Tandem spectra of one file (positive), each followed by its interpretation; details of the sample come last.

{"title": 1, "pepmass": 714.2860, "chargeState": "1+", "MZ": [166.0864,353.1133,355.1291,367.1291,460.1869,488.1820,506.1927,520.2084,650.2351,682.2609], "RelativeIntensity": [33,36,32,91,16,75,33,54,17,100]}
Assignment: C35H44N3O13+; most likely C35H43N3O13 as [M+H]+. No structure assigned. Confidence 0.88. Observed at 319 s.
Peak assignments: 166.0864 C9H12NO2+; 353.1133 C19H17N2O5+; 355.1291 C19H19N2O5+; 367.1291 C20H19N2O5+; 460.1869 C26H26N3O5+; 488.1820 C27H26N3O6+; 506.1927 C27H28N3O7+; 520.2084 C28H30N3O7+; 650.2351 C33H36N3O11+ (C2H8O2 lost); 682.2609 C34H40N3O12+ (CH4O lost)

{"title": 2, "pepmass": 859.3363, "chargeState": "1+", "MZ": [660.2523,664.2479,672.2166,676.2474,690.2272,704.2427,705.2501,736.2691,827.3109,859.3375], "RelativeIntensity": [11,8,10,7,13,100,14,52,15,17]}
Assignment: Tentative composition C42H52N4NaO14+. Confidence 0.63. Observed at 319 s.
Peak assignments: 660.2523 C33H39N3NaO10+; 664.2479 C32H39N3NaO11+; 672.2166 C33H35N3NaO11+; 676.2474 C33H39N3NaO11+; 690.2272 C33H37N3NaO12+; 704.2427 C34H39N3NaO12+; 736.2691 C35H43N3NaO13+; 827.3109 C41H48N4NaO13+ (CH4O lost); 859.3375 precursor

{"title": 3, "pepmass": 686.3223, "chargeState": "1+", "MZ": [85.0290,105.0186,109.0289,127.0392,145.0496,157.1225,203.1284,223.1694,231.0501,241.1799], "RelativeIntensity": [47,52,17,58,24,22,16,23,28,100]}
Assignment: Low-mass fragments fit 157.1225 C9H17O2+, 145.0496 C6H9O4+, 127.0392 C6H7O3+, 109.0289 C6H5O2+, 105.0186 C3H5O4+, 85.0290 C4H5O2+. No confident formula. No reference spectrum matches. Observed at 320 s.

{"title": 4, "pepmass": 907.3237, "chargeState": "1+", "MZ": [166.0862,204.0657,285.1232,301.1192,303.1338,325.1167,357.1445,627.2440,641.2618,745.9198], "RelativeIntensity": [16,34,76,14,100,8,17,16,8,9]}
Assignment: C44H51N4O17+; most likely C44H50N4O17 as [M+H]+. No structure assigned. Confidence 0.85. Observed at 321 s.
Peak assignments: 166.0862 C9H12NO2+; 204.0657 C11H10NO3+; 285.1232 C16H17N2O3+; 301.1192 C16H17N2O4+; 303.1338 C16H19N2O4+; 357.1445 C19H21N2O5+

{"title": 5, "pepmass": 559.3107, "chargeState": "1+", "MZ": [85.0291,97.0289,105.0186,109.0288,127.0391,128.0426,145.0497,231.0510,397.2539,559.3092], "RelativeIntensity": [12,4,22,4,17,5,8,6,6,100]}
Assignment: Tentative composition C28H47O11+. Confidence 0.51. Observed at 322 s.
Peak assignments: 85.0291 C4H5O2+; 97.0289 C5H5O2+; 105.0186 C3H5O4+; 109.0288 C6H5O2+; 127.0391 C6H7O3+; 145.0497 C6H9O4+; 231.0510 C9H11O7+; 559.3092 precursor

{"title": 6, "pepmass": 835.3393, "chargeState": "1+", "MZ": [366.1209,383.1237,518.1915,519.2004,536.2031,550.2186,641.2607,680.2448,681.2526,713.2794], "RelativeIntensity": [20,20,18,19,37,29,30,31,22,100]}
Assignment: Tentative composition C42H51N4O14+. Confidence 0.76. Observed at 324 s.
Peak assignments: 366.1209 C20H18N2O5+•; 383.1237 C20H19N2O6+; 518.1915 C28H28N3O7+; 536.2031 C28H30N3O8+; 550.2186 C29H32N3O8+; 680.2448 C34H38N3O12+

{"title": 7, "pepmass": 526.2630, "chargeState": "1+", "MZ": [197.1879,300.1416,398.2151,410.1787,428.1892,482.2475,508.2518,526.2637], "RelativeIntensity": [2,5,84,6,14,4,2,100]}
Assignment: Tentative formulas, best first: C24H41NNaO10+ (score 0.14, explains 88%). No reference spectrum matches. Observed at 324 s.

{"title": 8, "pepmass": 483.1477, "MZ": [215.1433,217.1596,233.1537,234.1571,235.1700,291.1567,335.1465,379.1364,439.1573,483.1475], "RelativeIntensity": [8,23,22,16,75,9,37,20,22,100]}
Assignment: Tentative composition C20H28NaO12+. Confidence 0.59. Observed at 325 s.
Peak assignments: 215.1433 C15H19O+; 217.1596 C15H21O+; 233.1537 C15H21O2+; 235.1700 C15H23O2+; 291.1567 C15H24NaO4+; 335.1465 C16H24NaO6+; 379.1364 C17H24NaO8+; 439.1573 C19H28NaO10+ (CO2 lost); 483.1475 precursor

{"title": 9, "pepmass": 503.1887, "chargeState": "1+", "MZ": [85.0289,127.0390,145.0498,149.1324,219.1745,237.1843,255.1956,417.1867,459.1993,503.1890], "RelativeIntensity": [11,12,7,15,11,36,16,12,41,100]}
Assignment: C24H32NaO10+; most likely C24H32O10 as [M+Na]+. No structure assigned. Confidence 0.73. Observed at 327 s.
Peak assignments: 85.0289 C4H5O2+; 127.0390 C6H7O3+; 145.0498 C6H9O4+; 149.1324 C11H17+; 219.1745 C15H23O+; 237.1843 C15H25O2+; 255.1956 C15H27O3+; 459.1993 C23H32NaO8+ (CO2 lost); 503.1890 precursor

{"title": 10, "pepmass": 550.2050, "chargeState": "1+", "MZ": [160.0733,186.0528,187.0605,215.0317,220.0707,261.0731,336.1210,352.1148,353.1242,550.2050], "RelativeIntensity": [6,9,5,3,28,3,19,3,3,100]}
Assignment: C28H33NNaO9+; most likely C28H33NO9 as [M+Na]+. No structure assigned. Confidence 0.89. Observed at 329 s.
Peak assignments: 160.0733 C8H11NNaO+; 186.0528 C9H9NNaO2+; 187.0605 C8H11O5+; 215.0317 C10H8NaO4+; 220.0707 C10H13NaO4+•; 261.0731 C12H14NaO5+; 336.1210 C18H19NNaO4+; 352.1148 C18H19NNaO5+; 353.1242 C17H21O8+; 550.2050 precursor

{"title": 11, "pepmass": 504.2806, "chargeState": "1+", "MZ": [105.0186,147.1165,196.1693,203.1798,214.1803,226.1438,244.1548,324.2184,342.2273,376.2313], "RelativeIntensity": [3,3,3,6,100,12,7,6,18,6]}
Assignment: Tentative composition C24H42NO10+. Confidence 0.75. Observed at 329 s.
Peak assignments: 203.1798 C15H23+; 214.1803 C12H24NO2+; 226.1438 C12H20NO3+; 244.1548 C12H22NO4+; 324.2184 C18H30NO4+; 342.2273 C18H32NO5+

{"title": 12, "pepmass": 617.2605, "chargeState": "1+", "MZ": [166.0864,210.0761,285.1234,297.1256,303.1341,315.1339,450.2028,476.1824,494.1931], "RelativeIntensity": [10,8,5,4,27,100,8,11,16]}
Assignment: C33H37N4O8+; most likely C33H36N4O8 as [M+H]+. No structure assigned. Class: Tetrapyrroles and derivatives. Confidence 0.78. Observed at 329 s.
Peak assignments: 166.0864 C9H12NO2+; 210.0761 C10H12NO4+; 285.1234 C16H17N2O3+; 303.1341 C16H19N2O4+; 315.1339 C17H19N2O4+; 450.2028 C25H28N3O5+; 476.1824 C26H26N3O6+; 494.1931 C26H28N3O7+

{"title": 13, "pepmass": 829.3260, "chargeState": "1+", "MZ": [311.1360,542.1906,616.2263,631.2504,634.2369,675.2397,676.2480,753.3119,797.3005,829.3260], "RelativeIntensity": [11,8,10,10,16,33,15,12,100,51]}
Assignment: [M+Na]+ of C41H50N4O13; a weak lead is C=CC1=C(C)C(Cc2[nH]c(C3c4[nH]c(Cc5[nH]c(C=O)c(C)c5CCOC5OC(CO)C(O)C(O)C5O)c(C)c4C(=O)C3C(=O)OC)c(CCC(=O)O)c2C)NC1=O or something close to it. A better scan would help confirm this. Confidence 0.51. Observed at 331 s.
Candidates for C41H50N4O13 [M+Na]+, with the chance of each: C=CC1=C(C)C(Cc2[nH]c(C3c4[nH]c(Cc5[nH]c(C=O)c(C)c5CCOC5OC(CO)C(O)C(O)C5O)c(C)c4C(=O)C3C(=O)OC)c(CCC(=O)O)c2C)NC1=O, p=0.35; something else, p=0.65
Peak assignments: 542.1906 C28H29N3NaO7+; 616.2263 C31H35N3NaO9+; 634.2369 C31H37N3NaO10+; 676.2480 C33H39N3NaO11+; 797.3005 C40H46N4NaO12+ (CH4O lost); 829.3260 precursor

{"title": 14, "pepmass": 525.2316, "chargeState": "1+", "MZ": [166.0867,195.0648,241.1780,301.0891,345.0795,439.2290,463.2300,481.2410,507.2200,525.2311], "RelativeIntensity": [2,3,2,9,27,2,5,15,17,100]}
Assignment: C24H38NaO11+; most likely C24H38O11 as [M+Na]+. No structure assigned. A better scan would help confirm this. Confidence 0.90. Observed at 334 s.
Peak assignments: 195.0648 C10H11O4+; 241.1780 C12H26NaO3+; 301.0891 C11H18NaO8+; 345.0795 C12H18NaO10+; 463.2300 C23H36NaO8+ (CH2O3 lost); 481.2410 C23H38NaO9+ (CO2 lost); 507.2200 C24H36NaO10+ (H2O lost); 525.2311 precursor

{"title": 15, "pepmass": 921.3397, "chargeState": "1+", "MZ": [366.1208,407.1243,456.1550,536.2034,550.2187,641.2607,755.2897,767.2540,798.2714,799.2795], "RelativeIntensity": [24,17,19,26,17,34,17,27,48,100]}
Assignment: Tentative composition C44H57O21+. This ion alone may not settle the call. Confidence 0.65. Observed at 335 s.
Peak assignments: 536.2034 C30H32O9+•; 550.2187 C31H34O9+•; 641.2607 C34H41O12+; 755.2897 C39H47O15+; 798.2714 C40H46O17+•; 799.2795 C40H47O17+

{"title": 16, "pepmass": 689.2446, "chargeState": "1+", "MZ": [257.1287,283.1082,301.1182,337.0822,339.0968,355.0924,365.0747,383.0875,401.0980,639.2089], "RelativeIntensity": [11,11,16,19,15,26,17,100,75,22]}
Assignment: C35H37N4O11+; most likely C35H36N4O11 as [M+H]+. No structure assigned. Class: Tetrapyrroles and derivatives. Confidence 0.86. Observed at 335 s.
Peak assignments: 257.1287 C15H17N2O2+; 283.1082 C16H15N2O3+; 301.1182 C16H17N2O4+; 337.0822 C18H13N2O5+; 339.0968 C18H15N2O5+; 355.0924 C18H15N2O6+; 365.0747 C16H15NO9+•; 383.0875 C19H15N2O7+; 401.0980 C19H17N2O8+; 639.2089 C34H31N4O9+ (CH6O2 lost)

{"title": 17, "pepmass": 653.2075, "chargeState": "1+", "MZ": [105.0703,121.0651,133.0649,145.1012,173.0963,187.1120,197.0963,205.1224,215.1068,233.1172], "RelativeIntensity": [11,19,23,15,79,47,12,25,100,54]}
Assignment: C30H37O16+; most likely C30H36O16 as [M+H]+. No structure assigned. A better scan would help confirm this. Confidence 0.72. Observed at 337 s.
Peak assignments: 105.0703 C8H9+; 121.0651 C8H9O+; 133.0649 C9H9O+; 145.1012 C11H13+; 173.0963 C12H13O+; 187.1120 C13H15O+; 197.0963 C14H13O+; 205.1224 C13H17O2+; 215.1068 C14H15O2+; 233.1172 C14H17O3+

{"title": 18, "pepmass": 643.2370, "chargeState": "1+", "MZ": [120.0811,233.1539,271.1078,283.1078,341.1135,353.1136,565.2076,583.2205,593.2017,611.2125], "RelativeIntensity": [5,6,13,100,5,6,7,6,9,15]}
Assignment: Tentative composition C33H39O13+. A better scan would help confirm this. Some main peaks are unassigned, so the spectrum may be mixed. Observed at 338 s.

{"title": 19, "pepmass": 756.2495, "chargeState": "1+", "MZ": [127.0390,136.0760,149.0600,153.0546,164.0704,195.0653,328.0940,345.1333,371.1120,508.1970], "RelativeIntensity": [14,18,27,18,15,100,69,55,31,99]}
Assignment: C37H42NO16+; most likely C37H41NO16 as [M+H]+. No structure assigned. Confidence 0.76. Observed at 338 s.
Peak assignments: 127.0390 C6H7O3+; 136.0760 C8H10NO+; 149.0600 C9H9O2+; 153.0546 C8H9O3+; 164.0704 C9H10NO2+; 195.0653 C10H11O4+; 328.0940 C18H16O6+•; 345.1333 C19H21O6+; 371.1120 C20H19O7+; 508.1970 C28H30NO8+

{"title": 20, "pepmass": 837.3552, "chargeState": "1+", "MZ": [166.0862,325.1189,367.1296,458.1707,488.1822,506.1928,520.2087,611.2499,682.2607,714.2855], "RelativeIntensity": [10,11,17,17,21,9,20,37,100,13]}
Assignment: Tentative composition C42H53N4O14+. Confidence 0.69. Observed at 339 s.
Peak assignments: 166.0862 C9H12NO2+; 325.1189 C18H17N2O4+; 367.1296 C20H19N2O5+; 458.1707 C26H24N3O5+; 488.1822 C27H26N3O6+; 506.1928 C27H28N3O7+; 520.2087 C28H30N3O7+; 682.2607 C34H40N3O12+; 714.2855 C35H44N3O13+

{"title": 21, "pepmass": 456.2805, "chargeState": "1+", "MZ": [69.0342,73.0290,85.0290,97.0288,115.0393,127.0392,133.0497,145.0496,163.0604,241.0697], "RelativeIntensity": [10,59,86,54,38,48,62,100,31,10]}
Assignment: [M+NH4]+ of C20H38O10; a weak lead is CCCCCCCCOC1OC(COC2OC(C)C(O)C(O)C2O)C(O)C(O)C1O or something close to it. Confidence 0.52. Observed at 340 s.
Peak assignments: 69.0342 C4H5O+; 73.0290 C3H5O2+; 85.0290 C4H5O2+; 97.0288 C5H5O2+; 115.0393 C5H7O3+; 127.0392 C6H7O3+; 133.0497 C5H9O4+; 145.0496 C6H9O4+; 163.0604 C6H11O5+

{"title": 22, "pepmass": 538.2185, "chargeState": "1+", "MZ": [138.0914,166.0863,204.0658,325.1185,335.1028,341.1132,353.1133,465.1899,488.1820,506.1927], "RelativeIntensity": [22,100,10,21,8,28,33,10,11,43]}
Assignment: C28H32N3O8+; most likely C28H31N3O8 as [M+H]+. No structure assigned. Confidence 0.82. Observed at 342 s.
Peak assignments: 138.0914 C8H12NO+; 166.0863 C9H12NO2+; 204.0658 C11H10NO3+; 325.1185 C18H17N2O4+; 335.1028 C19H15N2O4+; 341.1132 C18H17N2O5+; 353.1133 C19H17N2O5+; 488.1820 C27H26N3O6+ (CH6O2 lost); 506.1927 C27H28N3O7+ (CH4O lost)

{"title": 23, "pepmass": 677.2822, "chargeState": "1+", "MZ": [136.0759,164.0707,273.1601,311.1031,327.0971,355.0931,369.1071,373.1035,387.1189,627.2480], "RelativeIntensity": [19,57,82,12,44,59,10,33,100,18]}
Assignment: Low-mass fragments fit 136.0759 C8H10NO+. Often a marker: 136.0759 (tyrosine immonium); isomers are possible. Tentative formulas, best first: C35H41N4O10+ (score 0.13, explains 88%). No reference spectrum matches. Observed at 342 s.

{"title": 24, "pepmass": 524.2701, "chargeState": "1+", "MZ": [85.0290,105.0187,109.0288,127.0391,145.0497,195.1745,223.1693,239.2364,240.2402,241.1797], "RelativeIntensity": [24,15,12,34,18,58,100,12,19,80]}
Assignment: Tentative composition C23H42NO12+. A better scan would help confirm this. Confidence 0.60. Observed at 345 s.
Peak assignments: 85.0290 C4H5O2+; 105.0187 C3H5O4+; 109.0288 C6H5O2+; 127.0391 C6H7O3+; 145.0497 C6H9O4+; 195.1745 C13H23O+; 223.1693 C14H23O2+; 239.2364 C16H31O+; 241.1797 C14H25O3+

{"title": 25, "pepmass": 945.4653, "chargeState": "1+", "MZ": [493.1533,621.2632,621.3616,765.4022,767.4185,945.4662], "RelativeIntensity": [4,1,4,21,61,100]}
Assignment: C44H74NaO20+; most likely C44H74O20 as [M+Na]+. No structure assigned. Class: Prenol lipids. Confidence 0.84. Observed at 346 s.
Peak assignments: 493.1533 C18H30NaO14+; 621.3616 C32H54NaO10+; 765.4022 C38H62NaO14+; 767.4185 C38H64NaO14+; 945.4662 precursor

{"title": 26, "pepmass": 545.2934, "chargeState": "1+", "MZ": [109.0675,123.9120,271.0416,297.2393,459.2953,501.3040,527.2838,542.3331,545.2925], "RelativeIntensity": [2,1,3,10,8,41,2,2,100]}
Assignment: Neutral losses: CO2 to 501.3040. No confident formula. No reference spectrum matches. Observed at 347 s.

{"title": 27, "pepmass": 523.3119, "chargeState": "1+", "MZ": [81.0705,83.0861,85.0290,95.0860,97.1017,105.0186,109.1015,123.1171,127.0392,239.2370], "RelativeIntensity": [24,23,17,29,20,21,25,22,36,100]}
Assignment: C25H47O11+; most likely C25H46O11 as [M+H]+. No structure assigned. Confidence 0.74. Observed at 348 s.
Peak assignments: 81.0705 C6H9+; 83.0861 C6H11+; 85.0290 C4H5O2+; 95.0860 C7H11+; 97.1017 C7H13+; 105.0186 C3H5O4+; 109.1015 C8H13+; 123.1171 C9H15+; 127.0392 C6H7O3+; 239.2370 C16H31O+

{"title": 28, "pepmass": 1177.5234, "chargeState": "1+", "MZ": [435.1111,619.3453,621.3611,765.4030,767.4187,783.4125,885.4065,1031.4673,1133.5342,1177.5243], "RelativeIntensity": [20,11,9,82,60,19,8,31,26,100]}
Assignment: C62H81O22+; most likely C31H40O11 as [2M+H]+. No structure assigned. This ion alone may not settle the call. Confidence 0.74. Observed at 350 s.
Peak assignments: 765.4030 C47H57O9+; 767.4187 C47H59O9+; 783.4125 C47H59O10+; 885.4065 C50H61O14+; 1031.4673 C56H71O18+; 1133.5342 C61H81O20+ (CO2 lost); 1177.5243 precursor

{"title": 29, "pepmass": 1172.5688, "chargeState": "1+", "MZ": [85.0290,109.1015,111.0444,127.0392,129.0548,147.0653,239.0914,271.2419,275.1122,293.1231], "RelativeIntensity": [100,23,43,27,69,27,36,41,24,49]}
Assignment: Low-mass fragments fit 147.0653 C6H11O4+, 129.0548 C6H9O3+, 127.0392 C6H7O3+, 111.0444 C6H7O2+, 109.1015 C8H13+, 85.0290 C4H5O2+. No confident formula. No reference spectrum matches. Observed at 350 s.

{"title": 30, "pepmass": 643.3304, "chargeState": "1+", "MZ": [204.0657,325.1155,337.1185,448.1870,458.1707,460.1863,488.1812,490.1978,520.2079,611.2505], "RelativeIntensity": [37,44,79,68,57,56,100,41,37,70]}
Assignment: Tentative composition C30H52NaO13+. A better scan would help confirm this. Some main peaks are unassigned, so the spectrum may be mixed. Observed at 351 s.

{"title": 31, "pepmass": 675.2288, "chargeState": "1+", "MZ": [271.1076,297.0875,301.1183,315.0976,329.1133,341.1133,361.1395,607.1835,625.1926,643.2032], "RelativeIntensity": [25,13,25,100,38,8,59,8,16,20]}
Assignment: C34H35N4O11+; most likely C34H34N4O11 as [M+H]+. No structure assigned. Confidence 0.81. Observed at 351 s.
Peak assignments: 271.1076 C15H15N2O3+; 297.0875 C16H13N2O4+; 301.1183 C16H17N2O4+; 315.0976 C16H15N2O5+; 329.1133 C17H17N2O5+; 341.1133 C18H17N2O5+; 361.1395 C18H21N2O6+; 607.1835 C33H27N4O8+ (CH8O3 lost); 625.1926 C33H29N4O9+ (CH6O2 lost); 643.2032 C33H31N4O10+ (CH4O lost)

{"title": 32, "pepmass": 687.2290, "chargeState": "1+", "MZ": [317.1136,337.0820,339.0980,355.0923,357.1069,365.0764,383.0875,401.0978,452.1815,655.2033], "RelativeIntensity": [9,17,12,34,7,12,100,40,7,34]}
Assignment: C35H35N4O11+; most likely C35H34N4O11 as [M+H]+. No structure assigned. Confidence 0.74. Observed at 352 s.
Peak assignments: 317.1136 C16H17N2O5+; 337.0820 C18H13N2O5+; 339.0980 C18H15N2O5+; 355.0923 C18H15N2O6+; 365.0764 C19H13N2O6+; 383.0875 C19H15N2O7+; 401.0978 C19H17N2O8+; 452.1815 C24H26N3O6+; 655.2033 C34H31N4O10+ (CH4O lost)

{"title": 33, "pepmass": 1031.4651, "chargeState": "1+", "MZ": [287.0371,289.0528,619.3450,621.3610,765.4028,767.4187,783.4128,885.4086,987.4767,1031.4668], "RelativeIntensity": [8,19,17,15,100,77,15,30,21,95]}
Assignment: Likely Nicotianoside IV, C=CC(C)(CCC=C(C)CCC=C(C)CCC=C(C)COC1OC(CO)C(OC2OC(C)C(O)C(O)C2O)C(O)C1O)OC1OC(COC(=O)CC(=O)O)C(OC2OC(C)C(O)C(O)C2O)C(O)C1O or a close isomer (C47H76O23, [M+Na]+). Confidence 0.80. Observed at 352 s.
Candidates for C47H76O23 [M+Na]+, with the chance of each: C=CC(C)(CCC=C(C)CCC=C(C)CCC=C(C)COC1OC(COC(=O)CC(=O)O)C(OC2OC(C)C(O)C(O)C2O)C(O)C1O)OC1OC(CO)C(OC2OC(C)C(O)C(O)C2O)C(O)C1O, p=0.30; Nicotianoside IV, C=CC(C)(CCC=C(C)CCC=C(C)CCC=C(C)COC1OC(CO)C(OC2OC(C)C(O)C(O)C2O)C(O)C1O)OC1OC(COC(=O)CC(=O)O)C(OC2OC(C)C(O)C(O)C2O)C(O)C1O, p=0.21; something else, p=0.49
Peak assignments: 287.0371 C9H12NaO9+; 289.0528 C9H14NaO9+; 619.3450 C32H52NaO10+; 621.3610 C32H54NaO10+; 765.4028 C38H62NaO14+; 767.4187 C38H64NaO14+; 783.4128 C38H64NaO15+; 885.4086 C41H66NaO19+; 987.4767 C46H76NaO21+ (CO2 lost); 1031.4668 precursor

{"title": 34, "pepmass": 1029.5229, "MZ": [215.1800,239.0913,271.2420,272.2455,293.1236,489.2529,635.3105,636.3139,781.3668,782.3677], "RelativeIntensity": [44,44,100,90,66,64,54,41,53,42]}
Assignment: Tentative composition C51H81O21+. This ion alone may not settle the call. Confidence 0.81. Observed at 353 s.
Peak assignments: 215.1800 C16H23+; 239.0913 C12H15O5+; 271.2420 C20H31+; 293.1236 C12H21O8+; 635.3105 C26H51O17+; 636.3139 C33H48O12+•; 781.3668 C39H57O16+

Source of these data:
Study organism: Viridiplantae
Acquired on: Orbitrap Fusion
Study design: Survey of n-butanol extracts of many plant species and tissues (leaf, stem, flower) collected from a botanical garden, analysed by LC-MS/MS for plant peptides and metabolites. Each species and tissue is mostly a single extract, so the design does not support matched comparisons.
Setting: botanical garden, adult live plants
Title: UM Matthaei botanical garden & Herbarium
